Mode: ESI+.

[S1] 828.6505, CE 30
# Small peaks
102.1276 [C6H16N+] 337.7825 606.9323 667.7190 261.2970 163.1486 [C12H19+] 179.0343 [C9H7O4+] 121.1014 [C9H13+] 483.0998
# Mid-size peaks
95.0857 [C7H11+]
# Big peaks
184.0736 [C5H15NO4P+]
ID: The ion is C47H91NO8P+. Class: Glycerophospholipids. This scan alone may not settle the call. (p = 0.94). It comes off at 18.2 min.

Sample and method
Organism or sample type: Caenorhabditis elegans
MS platform: Thermo Orbitrap ID-X Tribrid
Study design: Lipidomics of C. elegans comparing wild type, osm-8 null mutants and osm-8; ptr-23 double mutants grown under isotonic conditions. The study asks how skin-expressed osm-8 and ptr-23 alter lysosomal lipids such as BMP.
Time: day 1 adult
Genotype: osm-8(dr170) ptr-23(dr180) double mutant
Medium: NGM plates with OP50, 51 mM NaCl
Material: whole worms (day 1 adults)
Method: positive mode lipidomics, C18
Project: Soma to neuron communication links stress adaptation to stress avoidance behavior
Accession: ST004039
